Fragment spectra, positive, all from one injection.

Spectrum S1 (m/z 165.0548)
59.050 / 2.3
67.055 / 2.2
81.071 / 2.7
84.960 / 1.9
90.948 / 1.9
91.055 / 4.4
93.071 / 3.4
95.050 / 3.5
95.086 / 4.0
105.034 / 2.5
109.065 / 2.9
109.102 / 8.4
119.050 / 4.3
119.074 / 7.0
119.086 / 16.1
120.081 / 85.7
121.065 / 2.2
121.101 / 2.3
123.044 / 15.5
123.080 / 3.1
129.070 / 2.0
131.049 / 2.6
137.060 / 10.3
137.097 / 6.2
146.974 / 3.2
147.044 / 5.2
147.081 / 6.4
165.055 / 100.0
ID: Precursor loses CO to 137.060, C2H2O to 123.044. Small ions: 91.055 C7H7+. It comes off at 7.8 min.

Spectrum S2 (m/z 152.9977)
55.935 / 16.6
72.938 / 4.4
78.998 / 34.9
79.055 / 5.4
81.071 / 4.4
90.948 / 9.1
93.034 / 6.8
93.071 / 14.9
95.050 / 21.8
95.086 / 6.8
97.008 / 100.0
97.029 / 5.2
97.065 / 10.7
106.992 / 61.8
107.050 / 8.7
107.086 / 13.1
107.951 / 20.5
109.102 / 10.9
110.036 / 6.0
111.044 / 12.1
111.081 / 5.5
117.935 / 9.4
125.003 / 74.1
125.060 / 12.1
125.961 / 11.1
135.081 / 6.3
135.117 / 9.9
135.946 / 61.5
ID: Likely iron adduct ion: FeC4H10ONa+. Confidence 0.97. It comes off at 7.9 min.

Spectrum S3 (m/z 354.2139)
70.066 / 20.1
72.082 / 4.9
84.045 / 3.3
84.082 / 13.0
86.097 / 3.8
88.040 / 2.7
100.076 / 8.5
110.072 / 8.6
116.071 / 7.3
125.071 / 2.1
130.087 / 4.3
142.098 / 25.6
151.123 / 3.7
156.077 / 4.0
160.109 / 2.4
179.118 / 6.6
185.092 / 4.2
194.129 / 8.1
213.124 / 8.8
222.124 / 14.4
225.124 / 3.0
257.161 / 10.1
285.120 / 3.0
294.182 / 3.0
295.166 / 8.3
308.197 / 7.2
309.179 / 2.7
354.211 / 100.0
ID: Small ions: 160.109 C6H14N3O2+, 156.077 C6H10N3O2+, 151.123 C9H15N2+, 142.098 C6H12N3O+, 116.071 C5H10NO2+, 100.076 C5H10NO+, 88.040 C3H6NO2+, 86.097 C5H12N+, 84.082 C5H10N+, 84.045 C4H6NO+, 72.082 C4H10N+, 70.066 C4H8N+. Ranked ion formulas (unconfirmed): C16H28N5O4+ (100% of fragment height). It comes off at 7.8 min.

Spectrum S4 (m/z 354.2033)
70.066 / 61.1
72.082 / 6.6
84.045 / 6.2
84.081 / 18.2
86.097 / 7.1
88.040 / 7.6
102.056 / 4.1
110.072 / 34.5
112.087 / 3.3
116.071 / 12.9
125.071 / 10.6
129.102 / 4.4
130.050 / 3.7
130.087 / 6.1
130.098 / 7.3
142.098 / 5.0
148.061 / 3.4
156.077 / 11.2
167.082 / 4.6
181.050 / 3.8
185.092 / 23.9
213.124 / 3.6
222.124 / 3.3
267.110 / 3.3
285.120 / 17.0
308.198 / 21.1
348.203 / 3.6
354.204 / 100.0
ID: Precursor loses CH2O2 to 308.198. Ranked ion formulas (unconfirmed): C17H28N3O5+ (94% of fragment height). The first would be C17H27N3O5 as [M+H]+. Under C17H28N3O5+: peaks explained: 308.198 C16H26N3O3+, 222.124 C11H16N3O2+, 213.124 C10H17N2O3+, 185.092 C8H13N2O3+, 181.050 C9H9O4+, 167.082 C8H11N2O2+, 156.077 C6H10N3O2+, 148.061 C5H10NO4+, 142.098 C6H12N3O+, 130.098 C5H12N3O+, 130.087 C6H12NO2+, 130.050 C5H8NO3+, 129.102 C6H13N2O+, 125.071 C6H9N2O+, 116.071 C5H10NO2+, 112.087 C5H10N3+, 110.072 C5H8N3+, 102.056 C4H8NO2+, 88.040 C3H6NO2+, 86.097 C5H12N+, 84.081 C5H10N+, 84.045 C4H6NO+, 72.082 C4H10N+, 70.066 C4H8N+. It comes off at 7.7 min.

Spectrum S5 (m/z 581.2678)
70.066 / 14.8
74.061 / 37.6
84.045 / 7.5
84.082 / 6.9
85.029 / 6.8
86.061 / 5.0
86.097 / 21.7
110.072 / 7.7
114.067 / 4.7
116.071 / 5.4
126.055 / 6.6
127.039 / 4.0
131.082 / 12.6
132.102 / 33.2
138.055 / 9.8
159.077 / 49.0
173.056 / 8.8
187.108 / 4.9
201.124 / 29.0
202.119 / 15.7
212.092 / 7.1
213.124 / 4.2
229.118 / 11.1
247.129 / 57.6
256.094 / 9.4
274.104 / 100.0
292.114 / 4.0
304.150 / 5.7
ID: Small ions: 173.056 C6H9N2O4+, 159.077 C6H11N2O3+, 131.082 C5H11N2O2+, 116.071 C5H10NO2+, 86.097 C5H12N+, 85.029 C4H5O2+, 84.082 C5H10N+, 84.045 C4H6NO+, 74.061 C3H8NO+, 70.066 C4H8N+. It comes off at 7.8 min.

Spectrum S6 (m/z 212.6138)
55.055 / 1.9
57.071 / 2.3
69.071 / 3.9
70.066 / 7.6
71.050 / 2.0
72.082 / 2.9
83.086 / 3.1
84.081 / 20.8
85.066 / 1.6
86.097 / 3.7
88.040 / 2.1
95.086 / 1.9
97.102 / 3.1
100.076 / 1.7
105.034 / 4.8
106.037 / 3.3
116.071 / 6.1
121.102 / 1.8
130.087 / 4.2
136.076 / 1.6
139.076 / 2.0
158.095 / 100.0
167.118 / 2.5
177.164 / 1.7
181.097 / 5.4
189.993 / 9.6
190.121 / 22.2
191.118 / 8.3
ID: No annotation. It comes off at 7.6 min.

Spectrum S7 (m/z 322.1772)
70.066 / 9.8 C4H8N+
72.082 / 4.3 C4H10N+
84.045 / 3.3
84.082 / 11.2 C5H10N+
85.029 / 1.1
86.036 / 2.2
86.097 / 4.5 C5H12N+
88.040 / 1.3
102.055 / 1.5
110.072 / 4.1 C5H8N3+
114.067 / 1.2
116.071 / 8.3 C5H10NO2+
124.076 / 7.6 C7H10NO+
128.071 / 1.5
129.103 / 2.5
130.050 / 1.8
130.087 / 3.5
136.076 / 6.6 C8H10NO+
147.113 / 1.4
156.077 / 2.9
164.071 / 90.6 C9H10NO2+
165.074 / 1.8
175.120 / 1.2
182.082 / 100.0 C9H12NO3+
182.144 / 1.2
183.085 / 1.8
220.109 / 11.5 C11H14N3O2+
322.175 / 1.3 C16H24N3O4+ (precursor)
ID: Best ion formula, uncertain: C16H24N3O4+. Confidence 0.79. It comes off at 7.7 min.

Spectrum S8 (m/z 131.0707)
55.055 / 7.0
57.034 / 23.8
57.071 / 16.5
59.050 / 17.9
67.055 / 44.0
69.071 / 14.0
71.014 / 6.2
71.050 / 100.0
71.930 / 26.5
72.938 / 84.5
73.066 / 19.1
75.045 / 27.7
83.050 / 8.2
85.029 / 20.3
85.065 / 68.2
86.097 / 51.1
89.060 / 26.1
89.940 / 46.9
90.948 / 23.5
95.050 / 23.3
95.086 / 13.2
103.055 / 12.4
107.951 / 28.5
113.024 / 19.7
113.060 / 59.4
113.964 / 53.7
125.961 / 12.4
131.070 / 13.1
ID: Precursor loses H2O to 113.060, CH2O2 to 85.065, C2H4O2 to 71.050, CH2O2 + H2O to 67.055. Small ions: 89.060 C4H9O2+, 85.065 C5H9O+, 85.029 C4H5O2+, 83.050 C5H7O+, 75.045 C3H7O2+, 73.066 C4H9O+, 71.050 C4H7O+, 71.014 C3H3O2+, 69.071 C5H9+, 67.055 C5H7+, 59.050 C3H7O+, 57.071 C4H9+, 57.034 C3H5O+, 55.055 C4H7+. It comes off at 7.6 min.

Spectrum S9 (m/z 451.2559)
70.066 / 4.2 C4H8N+
72.082 / 1.4
84.045 / 1.4
84.081 / 19.6 C5H10N+
86.061 / 1.4
86.097 / 1.5
95.050 / 3.1
97.029 / 1.0
110.072 / 1.5
116.071 / 3.4
126.055 / 1.6
129.103 / 3.5
130.087 / 46.1 C6H12NO2+
138.055 / 1.4
139.076 / 1.9
144.066 / 1.5
147.067 / 1.0
147.113 / 100.0 C6H15N2O2+
156.077 / 1.1
157.086 / 1.1
164.071 / 2.8
182.081 / 4.7 C9H12NO3+
207.066 / 1.4
213.124 / 1.8
ID: Best ion formula, uncertain: C22H35N4O6+. Confidence 0.57. It comes off at 7.6 min.

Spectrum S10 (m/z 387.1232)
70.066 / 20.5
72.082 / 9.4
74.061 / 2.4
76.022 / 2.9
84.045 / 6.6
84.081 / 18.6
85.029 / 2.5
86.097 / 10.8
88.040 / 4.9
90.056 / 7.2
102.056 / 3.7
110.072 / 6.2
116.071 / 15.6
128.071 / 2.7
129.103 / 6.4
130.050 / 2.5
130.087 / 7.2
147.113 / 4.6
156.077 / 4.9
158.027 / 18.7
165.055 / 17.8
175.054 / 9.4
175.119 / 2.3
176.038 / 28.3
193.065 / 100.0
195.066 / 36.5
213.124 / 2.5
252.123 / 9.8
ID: Small ions: 116.071 C5H10NO2+, 90.056 C3H8NO2+, 86.097 C5H12N+, 84.081 C5H10N+, 84.045 C4H6NO+, 72.082 C4H10N+, 70.066 C4H8N+. It comes off at 7.7 min.

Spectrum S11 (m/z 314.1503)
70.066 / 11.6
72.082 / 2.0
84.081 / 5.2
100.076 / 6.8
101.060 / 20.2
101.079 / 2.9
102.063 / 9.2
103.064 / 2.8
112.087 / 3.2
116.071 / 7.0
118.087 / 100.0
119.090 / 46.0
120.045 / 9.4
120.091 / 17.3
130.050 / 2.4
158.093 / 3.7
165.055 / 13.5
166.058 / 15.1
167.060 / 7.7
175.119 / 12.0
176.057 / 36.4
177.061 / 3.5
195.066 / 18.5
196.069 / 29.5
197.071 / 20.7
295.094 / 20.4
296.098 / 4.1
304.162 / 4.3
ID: Small ions: 118.087 C5H12NO2+, 116.071 C5H10NO2+, 101.060 C5H9O2+, 100.076 C5H10NO+, 84.081 C5H10N+, 70.066 C4H8N+. It comes off at 7.8 min.

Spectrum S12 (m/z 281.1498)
69.071 / 0.9 C5H9+
70.066 / 9.7 C4H8N+
72.082 / 4.2 C4H10N+
74.061 / 0.8 C3H8NO+
84.045 / 2.2 C4H6NO+
84.081 / 13.2 C5H10N+
86.097 / 6.1 C5H12N+
88.040 / 1.4 C3H6NO2+
102.055 / 0.9 C4H8NO2+
110.072 / 8.1
114.067 / 1.1
116.071 / 6.2 C5H10NO2+
120.081 / 1.6 C8H10N+
122.072 / 0.8
123.080 / 5.1
124.087 / 8.4
128.071 / 1.0 C6H10NO2+
129.103 / 3.1 C6H13N2O+
130.050 / 1.6 C5H8NO3+
130.087 / 3.0 C6H12NO2+
136.076 / 0.9 C8H10NO+
147.092 / 11.9 C9H11N2+
147.113 / 1.3 C6H15N2O2+
149.023 / 1.5 C8H5O3+
150.027 / 2.1
156.077 / 1.7
175.120 / 1.0
281.150 / 100.0 C14H21N2O4+ (precursor)
ID: Likely formula C14H20N2O4 ([M+H]+, ion C14H21N2O4+). Class: Carboxylic acids and derivatives. This scan alone may not settle the call. Confidence 0.77. It comes off at 7.8 min.

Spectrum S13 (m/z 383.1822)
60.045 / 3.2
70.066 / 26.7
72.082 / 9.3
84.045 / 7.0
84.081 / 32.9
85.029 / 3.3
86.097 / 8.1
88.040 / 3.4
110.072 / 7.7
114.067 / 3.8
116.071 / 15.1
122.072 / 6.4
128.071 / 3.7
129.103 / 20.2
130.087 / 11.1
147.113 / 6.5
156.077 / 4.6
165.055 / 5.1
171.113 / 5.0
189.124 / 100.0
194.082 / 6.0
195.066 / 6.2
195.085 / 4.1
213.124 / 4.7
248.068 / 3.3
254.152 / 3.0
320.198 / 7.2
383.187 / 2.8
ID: Small ions: 147.113 C6H15N2O2+, 122.072 C6H8N3+, 116.071 C5H10NO2+, 86.097 C5H12N+, 84.081 C5H10N+, 84.045 C4H6NO+, 72.082 C4H10N+, 70.066 C4H8N+. It comes off at 7.9 min.

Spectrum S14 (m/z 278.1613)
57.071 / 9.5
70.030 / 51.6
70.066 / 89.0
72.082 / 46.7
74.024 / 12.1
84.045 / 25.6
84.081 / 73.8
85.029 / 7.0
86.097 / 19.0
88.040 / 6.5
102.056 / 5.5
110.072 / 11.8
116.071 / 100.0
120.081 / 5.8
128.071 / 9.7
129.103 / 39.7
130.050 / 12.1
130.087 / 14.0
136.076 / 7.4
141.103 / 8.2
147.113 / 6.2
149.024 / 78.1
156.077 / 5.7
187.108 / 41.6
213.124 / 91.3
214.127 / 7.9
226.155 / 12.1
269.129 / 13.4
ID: Small ions: 156.077 C6H10N3O2+, 147.113 C6H15N2O2+, 130.050 C5H8NO3+, 120.081 C8H10N+, 116.071 C5H10NO2+, 102.056 C4H8NO2+, 88.040 C3H6NO2+, 86.097 C5H12N+, 85.029 C4H5O2+, 84.081 C5H10N+, 84.045 C4H6NO+, 74.024 C2H4NO2+, 72.082 C4H10N+, 70.066 C4H8N+, 70.030 C3H4NO+, 57.071 C4H9+. Ranked ion formulas (unconfirmed): C13H20N5O2+ (86% of fragment height). It comes off at 7.6 min.

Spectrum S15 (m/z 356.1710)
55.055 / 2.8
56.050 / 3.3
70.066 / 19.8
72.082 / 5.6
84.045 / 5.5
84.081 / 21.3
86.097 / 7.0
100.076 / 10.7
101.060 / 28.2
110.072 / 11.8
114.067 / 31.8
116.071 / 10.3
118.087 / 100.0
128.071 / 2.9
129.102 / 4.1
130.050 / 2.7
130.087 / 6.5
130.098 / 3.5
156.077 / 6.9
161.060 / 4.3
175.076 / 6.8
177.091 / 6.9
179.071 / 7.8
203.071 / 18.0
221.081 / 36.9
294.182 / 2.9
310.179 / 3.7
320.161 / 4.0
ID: Small ions: 156.077 C6H10N3O2+, 118.087 C5H12NO2+, 116.071 C5H10NO2+, 101.060 C5H9O2+, 100.076 C5H10NO+, 86.097 C5H12N+, 84.081 C5H10N+, 84.045 C4H6NO+, 72.082 C4H10N+, 70.066 C4H8N+. It comes off at 7.8 min.

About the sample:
Species: Mus musculus
Acquired on: Q-Exactive
Study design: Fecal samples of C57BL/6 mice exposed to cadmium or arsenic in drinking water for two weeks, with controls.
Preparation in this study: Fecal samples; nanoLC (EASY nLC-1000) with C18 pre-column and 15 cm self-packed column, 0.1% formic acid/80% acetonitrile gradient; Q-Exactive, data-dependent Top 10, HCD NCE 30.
Material: feces
Strain: C57BL/6
Time: 2 weeks exposure
Medium: drinking water
Method: nanoLC Q-Exactive positive DDA
Dataset: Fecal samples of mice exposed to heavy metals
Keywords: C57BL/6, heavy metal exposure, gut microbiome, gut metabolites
